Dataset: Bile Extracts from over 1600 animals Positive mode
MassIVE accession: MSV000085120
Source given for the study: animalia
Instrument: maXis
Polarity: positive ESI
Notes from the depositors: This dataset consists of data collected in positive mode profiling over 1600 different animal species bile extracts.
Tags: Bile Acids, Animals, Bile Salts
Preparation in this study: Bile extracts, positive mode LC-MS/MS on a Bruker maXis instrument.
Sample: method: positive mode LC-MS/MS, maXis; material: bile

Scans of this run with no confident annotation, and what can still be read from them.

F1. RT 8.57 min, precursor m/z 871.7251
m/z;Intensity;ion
142.1239;58;
146.9852;123;
184.0733;999;C5H15NO4P+
185.0831;66;
201.1387;56;
246.2248;62;
266.0158;56;
303.2121;71;C23H27+
303.9751;56;
319.2192;107;
321.2411;217;C20H33O3+
478.3241;61;
551.5129;71;C34H67N2O3+
577.5148;63;
587.4653;85;
592.4921;66;
603.5264;103;
613.4904;105;C31H70N2O7P+
615.4844;228;C34H68N2O5P+
616.4908;82;
724.5059;85;
750.4961;75;
782.5529;139;
808.5704;108;
808.6255;66;
869.4906;91;
869.6263;77;
869.7160;276;
Annotation?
Tentative composition C50H100N2O7P+. Estimated probability 0.61.

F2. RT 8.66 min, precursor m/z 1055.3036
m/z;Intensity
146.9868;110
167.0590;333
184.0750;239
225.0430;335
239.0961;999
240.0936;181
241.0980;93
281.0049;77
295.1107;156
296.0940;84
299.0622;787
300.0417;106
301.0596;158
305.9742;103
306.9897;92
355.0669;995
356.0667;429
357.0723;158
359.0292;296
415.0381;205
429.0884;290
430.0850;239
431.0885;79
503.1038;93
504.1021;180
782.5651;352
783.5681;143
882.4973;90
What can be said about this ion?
Likely siloxane background ion. This scan alone may not settle the call. Estimated probability 0.93.

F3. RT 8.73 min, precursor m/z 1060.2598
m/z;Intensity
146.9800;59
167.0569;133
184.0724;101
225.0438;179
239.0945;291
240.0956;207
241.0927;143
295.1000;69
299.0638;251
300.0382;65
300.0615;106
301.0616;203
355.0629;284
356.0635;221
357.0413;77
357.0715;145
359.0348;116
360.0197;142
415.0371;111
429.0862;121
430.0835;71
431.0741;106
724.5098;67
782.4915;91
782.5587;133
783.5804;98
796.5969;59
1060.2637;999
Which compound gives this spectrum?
Likely siloxane background ion. This scan alone may not settle the call. Estimated probability 0.92.

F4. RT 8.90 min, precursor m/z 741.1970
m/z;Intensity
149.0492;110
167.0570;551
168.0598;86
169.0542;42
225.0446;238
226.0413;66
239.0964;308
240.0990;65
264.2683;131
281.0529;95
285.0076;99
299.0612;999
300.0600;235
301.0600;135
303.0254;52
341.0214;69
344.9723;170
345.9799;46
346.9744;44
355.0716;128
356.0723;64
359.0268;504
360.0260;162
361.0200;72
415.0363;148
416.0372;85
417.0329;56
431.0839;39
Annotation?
Likely siloxane background ion. Estimated probability 0.95.

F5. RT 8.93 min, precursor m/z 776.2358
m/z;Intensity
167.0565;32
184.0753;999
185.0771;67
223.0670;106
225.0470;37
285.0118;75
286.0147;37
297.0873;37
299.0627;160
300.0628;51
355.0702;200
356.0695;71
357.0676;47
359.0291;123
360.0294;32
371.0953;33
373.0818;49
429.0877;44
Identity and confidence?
Likely siloxane background ion. This scan alone may not settle the call. Estimated probability 0.93.

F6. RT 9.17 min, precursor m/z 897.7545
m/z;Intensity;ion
184.0758;20;
265.2550;14;
319.2274;58;C20H31O3+
320.2351;17;C20H32O3+•
321.2396;105;C18H34NaO3+
322.2468;23;
577.5200;32;C37H69O4+
578.5066;14;
599.4573;9;
599.4994;27;
600.4910;25;
613.4464;15;C36H62NaO6+
613.4888;23;
614.4731;10;
615.4948;68;
616.5014;38;
639.4913;24;C39H68NaO5+
640.5123;9;
641.4340;22;
641.5096;75;C39H70NaO5+
642.5148;40;C39H71NaO5+•
643.5172;9;
893.7139;19;
894.6866;21;
894.7277;22;
895.5709;12;
895.7320;145;
897.7513;999;C55H102NaO7+ (precursor)
What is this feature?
Tentative composition C55H102NaO7+. This scan alone may not settle the call. Estimated probability 0.78.

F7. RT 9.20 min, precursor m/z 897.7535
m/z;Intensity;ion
146.9811;11;
184.0736;11;
265.2497;10;C16H34NaO+
317.1970;15;C16H29O6+
319.2202;63;
321.2394;108;C18H34NaO3+
322.2457;16;
575.4993;12;
577.5239;28;
578.5092;21;
599.5010;26;
600.4813;11;
601.5228;13;
613.4658;23;
614.4918;12;
615.4323;20;
615.4971;89;
616.5029;32;
617.4957;10;
639.4966;25;C39H68NaO5+
640.5138;14;
641.5081;77;C39H70NaO5+
642.5182;37;C39H71NaO5+•
643.5212;11;
893.7220;21;
894.7249;24;
895.7394;181;
897.7537;999;C55H102NaO7+ (precursor)
Annotation?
Tentative composition C55H102NaO7+. This scan alone may not settle the call. Estimated probability 0.79.

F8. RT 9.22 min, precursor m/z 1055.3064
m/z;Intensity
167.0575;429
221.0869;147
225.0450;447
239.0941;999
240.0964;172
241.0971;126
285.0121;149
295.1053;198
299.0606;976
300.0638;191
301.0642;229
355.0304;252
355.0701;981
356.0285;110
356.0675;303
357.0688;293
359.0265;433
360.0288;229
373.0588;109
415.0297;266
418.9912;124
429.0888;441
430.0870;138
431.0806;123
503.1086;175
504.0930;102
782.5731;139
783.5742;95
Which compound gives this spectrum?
Likely siloxane background ion. Estimated probability 0.95.

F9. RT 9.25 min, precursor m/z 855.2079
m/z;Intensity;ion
167.0545;8;C5H11O6+
223.0668;8;
224.0648;8;
225.0469;7;
285.0036;9;
299.0625;19;
300.0620;12;C16H12O6+•
301.0598;10;
355.0693;36;C8H19O15+
356.0718;31;
357.0696;34;
358.0679;8;C18H14O8+•
359.0299;18;
360.0255;12;
361.0257;10;
371.0984;15;C16H19O10+
372.0988;10;C23H16O5+•
373.0922;9;C19H17O8+
374.0882;7;
429.0916;8;
430.0898;9;
431.0860;9;
445.1212;6;
447.1115;5;
601.5138;6;
855.2086;999;C42H40NaO18+ (precursor)
Best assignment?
Tentative composition C42H40NaO18+. This scan alone may not settle the call. Estimated probability 0.74.

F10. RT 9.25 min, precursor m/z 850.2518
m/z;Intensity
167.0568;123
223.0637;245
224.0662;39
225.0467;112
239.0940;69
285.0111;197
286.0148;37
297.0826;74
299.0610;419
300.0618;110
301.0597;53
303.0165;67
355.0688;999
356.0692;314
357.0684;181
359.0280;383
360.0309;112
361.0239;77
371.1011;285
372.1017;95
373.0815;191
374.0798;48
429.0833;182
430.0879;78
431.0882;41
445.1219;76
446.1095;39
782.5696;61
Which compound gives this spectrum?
Likely siloxane background ion. Estimated probability 0.95.

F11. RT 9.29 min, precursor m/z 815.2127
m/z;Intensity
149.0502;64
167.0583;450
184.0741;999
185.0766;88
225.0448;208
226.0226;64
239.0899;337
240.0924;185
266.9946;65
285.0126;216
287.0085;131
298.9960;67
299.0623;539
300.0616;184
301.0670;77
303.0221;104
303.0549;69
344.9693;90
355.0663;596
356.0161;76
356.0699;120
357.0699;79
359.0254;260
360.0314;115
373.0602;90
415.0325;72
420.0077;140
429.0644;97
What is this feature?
Likely siloxane background ion. This scan alone may not settle the call. Estimated probability 0.93.

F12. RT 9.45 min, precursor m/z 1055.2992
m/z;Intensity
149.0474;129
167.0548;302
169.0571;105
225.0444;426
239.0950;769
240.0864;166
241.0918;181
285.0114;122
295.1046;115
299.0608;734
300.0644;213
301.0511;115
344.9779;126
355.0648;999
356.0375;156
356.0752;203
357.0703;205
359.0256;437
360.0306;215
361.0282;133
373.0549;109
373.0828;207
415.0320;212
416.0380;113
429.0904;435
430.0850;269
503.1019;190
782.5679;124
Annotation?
Likely siloxane background ion. Estimated probability 0.95.

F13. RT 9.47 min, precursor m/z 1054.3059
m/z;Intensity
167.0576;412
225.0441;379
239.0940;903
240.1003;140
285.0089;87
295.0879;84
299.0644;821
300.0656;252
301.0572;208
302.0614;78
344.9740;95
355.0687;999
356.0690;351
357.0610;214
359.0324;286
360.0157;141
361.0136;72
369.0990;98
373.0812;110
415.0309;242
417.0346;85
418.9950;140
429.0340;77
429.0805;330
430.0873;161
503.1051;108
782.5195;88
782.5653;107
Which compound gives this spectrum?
Likely siloxane background ion. Estimated probability 0.95.

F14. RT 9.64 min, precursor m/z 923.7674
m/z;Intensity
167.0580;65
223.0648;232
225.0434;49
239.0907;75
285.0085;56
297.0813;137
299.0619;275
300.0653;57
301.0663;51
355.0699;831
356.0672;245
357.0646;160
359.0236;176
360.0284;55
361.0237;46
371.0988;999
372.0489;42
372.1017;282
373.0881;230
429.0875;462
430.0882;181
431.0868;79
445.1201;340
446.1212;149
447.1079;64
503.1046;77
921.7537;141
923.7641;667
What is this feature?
Likely siloxane background ion. Estimated probability 0.95.

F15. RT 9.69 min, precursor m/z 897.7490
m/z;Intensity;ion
265.2520;14;
319.2220;144;C18H32NaO3+
320.2301;21;
321.2380;110;C18H34NaO3+
322.2434;24;
575.5016;13;
577.5163;32;
578.5179;17;
599.4907;26;C35H67O7+
600.4939;20;
601.5119;16;
613.4808;40;C37H66NaO5+
614.4814;24;
615.4921;62;C37H68NaO5+
616.5020;32;
639.4962;34;C39H68NaO5+
640.4996;19;
641.5088;105;C39H70NaO5+
642.5156;37;
895.4573;13;
895.7352;403;
897.7486;999;C55H102NaO7+ (precursor)
Best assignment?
Tentative composition C55H102NaO7+. Estimated probability 0.81.

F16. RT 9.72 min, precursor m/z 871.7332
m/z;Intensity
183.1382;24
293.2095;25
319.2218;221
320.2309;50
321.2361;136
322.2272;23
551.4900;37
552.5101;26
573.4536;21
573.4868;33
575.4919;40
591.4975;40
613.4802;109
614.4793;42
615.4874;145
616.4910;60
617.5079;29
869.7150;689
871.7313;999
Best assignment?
Tentative composition C53H100NaO7+.

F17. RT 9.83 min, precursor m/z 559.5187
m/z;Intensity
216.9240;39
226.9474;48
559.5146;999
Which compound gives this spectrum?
Likely inorganic or metal-containing ion. This scan alone may not settle the call. Estimated probability 0.78.

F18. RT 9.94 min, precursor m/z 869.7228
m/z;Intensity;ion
239.2370;14;C16H31O+
279.2267;16;
293.2078;32;C16H30NaO3+
319.2229;280;C18H32NaO3+
320.2107;33;
321.2385;104;C18H34NaO3+
322.2441;30;
551.5103;39;
552.4839;14;
552.5195;11;
573.4797;39;
574.4753;15;
575.5086;20;
576.5007;13;
577.4775;17;C34H66NaO5+
577.5089;13;
591.4626;13;C36H63O6+
591.5074;15;C39H68NaO2+
613.3613;11;
613.4740;125;
614.4164;15;
614.4887;46;C37H67NaO5+•
615.4871;146;
616.4968;38;
617.4929;18;
635.7448;11;
867.7051;12;
869.7201;999;C53H98NaO7+ (precursor)
Annotation?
Tentative composition C53H98NaO7+. The call may need more than this one scan. Estimated probability 0.54.

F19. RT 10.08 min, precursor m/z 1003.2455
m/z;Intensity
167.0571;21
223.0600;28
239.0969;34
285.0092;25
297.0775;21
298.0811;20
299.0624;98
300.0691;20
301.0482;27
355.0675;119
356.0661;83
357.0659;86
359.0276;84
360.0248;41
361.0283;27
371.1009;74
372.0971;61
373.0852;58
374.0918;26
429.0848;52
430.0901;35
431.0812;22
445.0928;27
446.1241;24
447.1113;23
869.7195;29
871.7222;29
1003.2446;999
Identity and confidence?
Likely siloxane background ion. Estimated probability 0.95.
